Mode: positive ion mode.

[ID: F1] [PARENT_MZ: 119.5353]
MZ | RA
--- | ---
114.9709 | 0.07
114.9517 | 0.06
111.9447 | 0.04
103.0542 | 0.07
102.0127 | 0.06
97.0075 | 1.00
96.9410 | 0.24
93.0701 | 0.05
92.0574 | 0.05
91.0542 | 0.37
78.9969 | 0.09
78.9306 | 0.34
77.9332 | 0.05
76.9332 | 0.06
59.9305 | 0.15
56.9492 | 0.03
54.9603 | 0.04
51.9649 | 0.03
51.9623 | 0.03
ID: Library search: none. No formula scored well. tR 1115 s.

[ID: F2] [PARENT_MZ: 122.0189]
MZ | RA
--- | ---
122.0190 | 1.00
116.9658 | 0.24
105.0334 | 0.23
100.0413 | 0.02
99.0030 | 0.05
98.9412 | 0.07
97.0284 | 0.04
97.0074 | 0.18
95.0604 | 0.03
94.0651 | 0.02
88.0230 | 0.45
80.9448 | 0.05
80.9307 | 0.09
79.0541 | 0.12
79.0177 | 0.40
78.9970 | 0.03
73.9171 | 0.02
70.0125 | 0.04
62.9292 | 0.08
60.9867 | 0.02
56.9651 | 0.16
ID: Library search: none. No formula scored well. tR 1107 s.

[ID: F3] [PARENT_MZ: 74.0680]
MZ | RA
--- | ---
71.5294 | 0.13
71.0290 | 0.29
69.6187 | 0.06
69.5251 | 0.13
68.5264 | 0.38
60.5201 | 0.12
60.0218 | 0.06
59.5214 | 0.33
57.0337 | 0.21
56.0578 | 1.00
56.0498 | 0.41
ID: Ion formula C4H9O+; adduct and structure open. The selected precursor is its M+1 isotope peak. tR 1115 s.

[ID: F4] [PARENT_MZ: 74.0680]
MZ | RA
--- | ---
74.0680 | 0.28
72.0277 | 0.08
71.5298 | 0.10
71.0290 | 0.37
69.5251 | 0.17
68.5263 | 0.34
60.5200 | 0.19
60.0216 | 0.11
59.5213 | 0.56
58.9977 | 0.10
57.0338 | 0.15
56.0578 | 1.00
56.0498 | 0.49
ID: Ion formula C4H9O+; adduct and structure open. The selected precursor is its M+1 isotope peak. tR 1109 s.

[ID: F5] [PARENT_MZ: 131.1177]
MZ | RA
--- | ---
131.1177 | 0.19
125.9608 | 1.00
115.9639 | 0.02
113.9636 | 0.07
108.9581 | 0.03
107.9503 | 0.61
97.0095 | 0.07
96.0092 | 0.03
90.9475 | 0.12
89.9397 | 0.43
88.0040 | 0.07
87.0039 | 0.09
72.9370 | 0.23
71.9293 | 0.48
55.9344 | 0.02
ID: Ion formula C6H15N2O+; adduct and structure open. Some main peaks are unassigned, so the spectrum may be mixed. tR 1109 s.

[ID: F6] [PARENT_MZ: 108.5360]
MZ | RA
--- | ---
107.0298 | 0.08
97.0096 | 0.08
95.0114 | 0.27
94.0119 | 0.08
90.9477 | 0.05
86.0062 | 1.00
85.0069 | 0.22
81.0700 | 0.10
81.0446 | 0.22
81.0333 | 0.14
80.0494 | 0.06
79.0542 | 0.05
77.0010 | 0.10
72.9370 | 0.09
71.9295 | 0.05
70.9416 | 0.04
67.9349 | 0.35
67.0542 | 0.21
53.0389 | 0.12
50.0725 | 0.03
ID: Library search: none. No formula scored well. tR 1113 s.

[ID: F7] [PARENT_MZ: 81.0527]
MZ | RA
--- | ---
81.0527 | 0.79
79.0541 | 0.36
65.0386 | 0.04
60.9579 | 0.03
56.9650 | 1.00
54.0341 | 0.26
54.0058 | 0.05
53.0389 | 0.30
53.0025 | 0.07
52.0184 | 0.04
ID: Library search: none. No formula scored well. tR 1112 s.

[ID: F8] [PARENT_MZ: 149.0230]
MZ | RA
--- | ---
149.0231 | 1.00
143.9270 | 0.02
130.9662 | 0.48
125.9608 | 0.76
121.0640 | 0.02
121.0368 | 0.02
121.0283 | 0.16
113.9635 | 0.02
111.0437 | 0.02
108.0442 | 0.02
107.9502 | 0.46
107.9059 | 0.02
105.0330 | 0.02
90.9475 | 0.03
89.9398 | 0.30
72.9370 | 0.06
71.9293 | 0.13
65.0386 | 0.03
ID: Reads as inorganic or metal-containing ion. (p = 0.80). tR 1108 s.

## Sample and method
Organism: Homo sapiens
Run details: material: serum (reference material SRM 909c); method: LC-MS/MS positive, data-dependent MS2 setting IE2
Dataset: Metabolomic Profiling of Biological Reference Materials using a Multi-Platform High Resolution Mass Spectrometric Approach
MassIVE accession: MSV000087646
